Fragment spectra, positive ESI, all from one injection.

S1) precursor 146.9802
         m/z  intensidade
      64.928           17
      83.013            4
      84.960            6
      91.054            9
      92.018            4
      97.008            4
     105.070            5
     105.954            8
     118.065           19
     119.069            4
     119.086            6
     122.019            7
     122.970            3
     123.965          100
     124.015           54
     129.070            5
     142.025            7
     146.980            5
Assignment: Unknown. Elutes at 3.2 min.

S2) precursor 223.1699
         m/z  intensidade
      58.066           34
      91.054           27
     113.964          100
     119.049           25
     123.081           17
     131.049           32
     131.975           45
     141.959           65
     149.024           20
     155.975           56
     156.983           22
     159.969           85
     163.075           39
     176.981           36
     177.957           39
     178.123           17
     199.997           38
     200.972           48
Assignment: Composition C14H23O2+; not identified further. This scan alone may not settle the call. Much of the strong signal is not assigned to this ion. Elutes at 3.4 min.

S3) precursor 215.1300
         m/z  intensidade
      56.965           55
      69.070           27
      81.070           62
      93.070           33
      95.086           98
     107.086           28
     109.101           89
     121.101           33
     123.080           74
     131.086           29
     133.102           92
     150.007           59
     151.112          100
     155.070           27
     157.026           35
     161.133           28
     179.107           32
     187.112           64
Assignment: Fragments with one fitting formula: 161.133 C12H17+, 151.112 C10H15O+, 121.101 C9H13+, 109.101 C8H13+, 107.086 C8H11+, 95.086 C7H11+, 93.070 C7H9+, 81.070 C6H9+, 69.070 C5H9+. Elutes at 3.3 min.

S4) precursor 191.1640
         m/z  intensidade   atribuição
      57.070           20      C4H9+
      59.050          100     C3H7O+
     105.034           12
     105.963           12
     116.966            9
     128.019            8
     128.107           10
     130.066            8
     131.085            6
     133.065            5
     139.983           14
     140.030            3
     145.101            7
     146.060           21
     150.008            4
     150.055            4
     167.977           21
     168.025            4
Assignment: Likely formula C10H22O3 ([M+H]+, ion C10H23O3+). Elutes at 3.4 min.

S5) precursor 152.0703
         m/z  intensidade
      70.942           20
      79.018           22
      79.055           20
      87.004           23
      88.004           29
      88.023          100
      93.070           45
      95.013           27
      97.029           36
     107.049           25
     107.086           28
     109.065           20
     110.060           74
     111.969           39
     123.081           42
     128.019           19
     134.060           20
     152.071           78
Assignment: Best ion formula, uncertain: C8H10NO2+. This scan alone may not settle the call. Elutes at 3.3 min.

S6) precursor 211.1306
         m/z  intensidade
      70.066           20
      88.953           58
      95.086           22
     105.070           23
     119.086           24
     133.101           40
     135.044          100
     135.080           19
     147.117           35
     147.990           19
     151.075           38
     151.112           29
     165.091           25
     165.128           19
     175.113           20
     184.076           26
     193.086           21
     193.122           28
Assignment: Not annotated. Elutes at 3.2 min.

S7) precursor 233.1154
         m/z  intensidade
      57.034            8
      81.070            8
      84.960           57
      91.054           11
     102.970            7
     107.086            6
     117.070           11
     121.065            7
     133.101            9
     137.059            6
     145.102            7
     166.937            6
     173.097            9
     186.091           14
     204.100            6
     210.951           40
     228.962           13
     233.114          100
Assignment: Composition C12H18NaO3+; not identified further. Another ion of the same compound would help confirm this. Elutes at 3.3 min.

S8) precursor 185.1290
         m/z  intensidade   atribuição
      83.086            3
      84.960           48
      98.060            6 C5H8NO+ (C4H9NO lost)
     100.076            7 C5H10NO+ (C4H7NO lost)
     102.970           11
     116.002            2
     117.980            2
     120.981            6
     125.107           25 C7H13N2+ (C2H4O2 lost)
     125.986            2
     126.091          100 C7H12NO+ (C2H5NO lost)
     127.095            2
     134.013            3
     143.118           15 C7H15N2O+ (C2H2O lost)
     143.997            9
     162.008           10
     185.129           19  precursor
Assignment: Likely formula C9H16N2O2 ([M+H]+, ion C9H17N2O2+). Elutes at 3.2 min.
Possible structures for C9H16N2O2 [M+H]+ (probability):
- N-[3-(2-oxopyrrolidin-1-yl)propyl]acetamide, CC(=O)NCCCN1CCCC1=O 0.51
- something else 0.49

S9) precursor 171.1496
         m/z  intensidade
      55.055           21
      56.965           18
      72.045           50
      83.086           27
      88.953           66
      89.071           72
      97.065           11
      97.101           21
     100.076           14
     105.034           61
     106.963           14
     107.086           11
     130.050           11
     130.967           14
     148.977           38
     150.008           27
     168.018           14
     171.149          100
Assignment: Best ion formula, uncertain: C9H19N2O+. Elutes at 3.2 min.

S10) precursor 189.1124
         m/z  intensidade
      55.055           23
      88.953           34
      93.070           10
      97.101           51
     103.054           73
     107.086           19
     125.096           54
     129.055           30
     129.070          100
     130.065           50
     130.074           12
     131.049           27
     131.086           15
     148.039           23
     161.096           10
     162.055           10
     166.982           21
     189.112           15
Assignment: Likely formula C9H16O4 ([M+H]+, ion C9H17O4+). Elutes at 3.3 min.

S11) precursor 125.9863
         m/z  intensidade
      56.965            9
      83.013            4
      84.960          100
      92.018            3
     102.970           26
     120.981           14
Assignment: Reads as calcium adduct ion (CaC3H4NO2+). Elutes at 3.4 min.

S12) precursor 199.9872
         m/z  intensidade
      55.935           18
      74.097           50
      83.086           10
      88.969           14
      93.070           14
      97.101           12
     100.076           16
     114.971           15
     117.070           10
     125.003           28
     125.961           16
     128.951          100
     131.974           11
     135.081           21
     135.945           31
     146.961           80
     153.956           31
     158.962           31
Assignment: Reads as inorganic or metal-containing ion. Elutes at 3.3 min.

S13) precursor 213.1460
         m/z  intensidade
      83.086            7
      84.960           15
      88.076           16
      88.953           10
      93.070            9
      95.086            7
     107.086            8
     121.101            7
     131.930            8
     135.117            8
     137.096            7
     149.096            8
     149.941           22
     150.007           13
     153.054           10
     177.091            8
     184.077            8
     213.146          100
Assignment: Fragments with one fitting formula: 121.101 C9H13+. Elutes at 3.4 min.

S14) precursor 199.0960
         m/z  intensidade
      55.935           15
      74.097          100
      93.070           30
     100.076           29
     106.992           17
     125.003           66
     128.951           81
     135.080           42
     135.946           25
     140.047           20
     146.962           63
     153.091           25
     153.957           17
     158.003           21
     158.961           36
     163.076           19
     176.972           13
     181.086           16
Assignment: Best ion formula, uncertain: C10H15O4+. This scan alone may not settle the call. Much of the strong signal is not assigned to this ion. Elutes at 3.4 min.

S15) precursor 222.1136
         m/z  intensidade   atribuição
      58.066           26     C3H8N+
      86.061            7    C4H8NO+
      90.977            3
      91.054           12      C7H7+
     105.034          100     C7H5O+
     106.037           15
     107.085            3
     119.049           26     C8H7O+
     131.049            7 C9H7O+ (C3H9NO2 lost)
     135.044            9 C8H7O2+ (C4H9NO lost)
     163.039            9 C9H7O3+ (C3H9N lost)
     163.076           13 C10H11O2+ (C2H5NO lost)
     176.981           12
     178.123           30 C11H16NO+ (CO2 lost)
     180.066            7 C9H10NO3+ (C3H6 lost)
     181.072           18
     199.997           14
     222.113           58  precursor
Assignment: Composition C12H16NO3+; not identified further. This scan alone may not settle the call. Elutes at 3.1 min.
Possible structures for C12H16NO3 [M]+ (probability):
- C[N+](C)(C)CC(=O)c1ccc(C(=O)O)cc1 (in silico) 0.08
- C[N+](C)(C)C(C(=O)O)C(=O)c1ccccc1 (in silico) 0.08
- something else 0.84

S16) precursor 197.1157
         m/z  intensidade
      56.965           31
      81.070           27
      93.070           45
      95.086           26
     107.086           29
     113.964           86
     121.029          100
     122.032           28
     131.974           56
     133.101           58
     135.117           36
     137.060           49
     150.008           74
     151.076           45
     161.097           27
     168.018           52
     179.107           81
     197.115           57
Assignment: Fragments with one fitting formula: 135.117 C10H15+, 133.101 C10H13+, 107.086 C8H11+, 95.086 C7H11+, 93.070 C7H9+, 81.070 C6H9+. Elutes at 3.4 min.

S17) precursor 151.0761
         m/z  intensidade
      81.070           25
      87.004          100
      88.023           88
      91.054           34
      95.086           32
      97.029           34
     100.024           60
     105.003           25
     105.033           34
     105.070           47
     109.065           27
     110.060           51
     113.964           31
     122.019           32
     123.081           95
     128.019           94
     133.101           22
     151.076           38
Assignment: Composition C9H11O2+; not identified further. May be an in-source fragment. Much of the strong signal is not assigned to this ion. Elutes at 3.4 min.

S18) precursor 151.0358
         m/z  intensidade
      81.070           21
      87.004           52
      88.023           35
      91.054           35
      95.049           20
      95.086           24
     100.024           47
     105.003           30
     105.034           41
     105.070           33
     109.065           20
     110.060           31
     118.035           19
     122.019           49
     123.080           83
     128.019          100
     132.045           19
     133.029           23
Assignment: Fragments with one fitting formula: 95.049 C6H7O+. Elutes at 3.3 min.

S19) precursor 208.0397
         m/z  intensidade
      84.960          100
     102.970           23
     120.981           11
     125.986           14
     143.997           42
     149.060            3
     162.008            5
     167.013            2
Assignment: Reads as calcium adduct ion (CaC7H10N3O2+). Elutes at 3.3 min.

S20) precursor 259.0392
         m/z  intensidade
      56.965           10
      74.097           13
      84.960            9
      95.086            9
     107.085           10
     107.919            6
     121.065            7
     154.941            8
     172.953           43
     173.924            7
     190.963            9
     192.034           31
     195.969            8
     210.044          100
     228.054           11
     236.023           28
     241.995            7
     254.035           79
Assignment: Reads as metal adduct ion. Elutes at 3.2 min.

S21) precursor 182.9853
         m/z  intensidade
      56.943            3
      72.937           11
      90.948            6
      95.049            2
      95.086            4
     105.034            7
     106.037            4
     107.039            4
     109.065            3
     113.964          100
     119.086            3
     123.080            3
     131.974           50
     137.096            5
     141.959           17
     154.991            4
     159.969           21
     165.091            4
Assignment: Reads as iron adduct ion (FeC5H7N2O2+). This scan alone may not settle the call. Elutes at 3.4 min.

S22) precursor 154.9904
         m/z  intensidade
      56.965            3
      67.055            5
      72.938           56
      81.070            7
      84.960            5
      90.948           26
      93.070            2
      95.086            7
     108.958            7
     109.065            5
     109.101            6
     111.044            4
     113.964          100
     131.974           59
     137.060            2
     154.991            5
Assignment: Reads as inorganic or metal-containing ion. Elutes at 3.3 min.

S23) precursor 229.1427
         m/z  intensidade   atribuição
      67.055           27      C5H7+
      81.070           31      C6H9+
      91.055           18      C7H7+
      93.070           12      C7H9+
      95.085           20     C7H11+
     105.070           24      C8H9+
     119.086           21     C9H11+
     121.101           20     C9H13+
     123.117           28     C9H15+
     126.092           39
     133.102           24 C10H13+ (C2H8O4 lost)
     147.117          100 C11H15+ (CH6O4 lost)
     157.102           12 C12H13+ (H8O4 lost)
     165.128           53 C11H17O+ (CH2O2 + H2O lost)
     175.112           30 C12H15O+ (3 H2O lost)
     185.129           52
     193.123           30 C12H17O2+ (2 H2O lost)
     229.143           89  precursor
Assignment: Tentatively the lipid FA 12:2;O2 (C12H20O4, [M+H]+). Elutes at 3.3 min.

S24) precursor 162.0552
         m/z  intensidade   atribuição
      80.945            3
      84.960           28
      91.054            4 C7H7+ (C2HNO2 lost)
     102.970            7
     105.034          100 C7H5O+ (C2H3NO lost)
     106.037            4
     116.966           11
     117.070            3
     118.065           18 C8H8N+ (CO2 lost)
     122.060            4
     129.070            8
     131.086            6
     134.060            8 C8H8NO+ (CO lost)
     139.982           29
     140.030            9
     143.085            4
     144.044            5 C9H6NO+ (H2O lost)
     162.055           35  precursor
Assignment: Best ion formula, uncertain: C9H8NO2+. Elutes at 3.2 min.
Possible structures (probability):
- Hippuric acid, O=C(O)CNC(=O)c1ccccc1 as [M+H-H2O]+ 0.30
- 2-phenyloxazol-5(4H)-one, O=C1CN=C(c2ccccc2)O1 as [M+H]+ 0.03
- something else 0.67

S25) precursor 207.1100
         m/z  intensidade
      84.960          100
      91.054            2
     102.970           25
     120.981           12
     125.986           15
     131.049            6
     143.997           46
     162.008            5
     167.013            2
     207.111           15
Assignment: Best ion formula, uncertain: C9H16N2NaO2+. Another ion of the same compound would help confirm this. Much of the strong signal is not assigned to this ion. Elutes at 3.3 min.

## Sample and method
Organism or sample type: Homo sapiens
MS platform: Q Exactive
Run details: method: C18 positive ESI, Q Exactive
Title: Amerindians UrbanizationGradient
